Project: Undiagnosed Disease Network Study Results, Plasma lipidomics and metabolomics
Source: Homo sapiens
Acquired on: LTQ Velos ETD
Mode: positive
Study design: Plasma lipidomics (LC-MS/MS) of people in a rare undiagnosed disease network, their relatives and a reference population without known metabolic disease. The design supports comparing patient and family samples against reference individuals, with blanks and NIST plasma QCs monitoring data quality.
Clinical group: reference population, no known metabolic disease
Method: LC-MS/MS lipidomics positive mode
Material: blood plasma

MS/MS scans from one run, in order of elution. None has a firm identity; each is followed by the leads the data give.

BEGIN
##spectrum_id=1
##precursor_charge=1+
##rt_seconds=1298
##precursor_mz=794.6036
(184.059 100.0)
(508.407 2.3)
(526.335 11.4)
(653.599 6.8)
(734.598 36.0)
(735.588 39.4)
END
Likely formula C46H86NO8P ([M+H-H2O]+, ion C46H85NO7P+). Estimated probability 0.72.
Peak assignments: m/z 184.059 C8H10NO4+; m/z 653.599 C41H82O3P+; m/z 734.598 C45H83O5P+•; m/z 735.588 C44H82NO5P+•

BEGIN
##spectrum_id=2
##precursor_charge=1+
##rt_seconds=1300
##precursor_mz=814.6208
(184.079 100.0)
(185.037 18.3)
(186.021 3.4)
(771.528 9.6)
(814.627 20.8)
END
Tentative composition C46H87NO8P+. The selected precursor is its M+2 isotope peak.

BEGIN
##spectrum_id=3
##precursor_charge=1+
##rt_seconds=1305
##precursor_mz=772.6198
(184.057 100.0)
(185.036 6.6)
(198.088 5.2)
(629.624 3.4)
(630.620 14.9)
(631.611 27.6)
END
Tentative composition C44H87NO7P+.
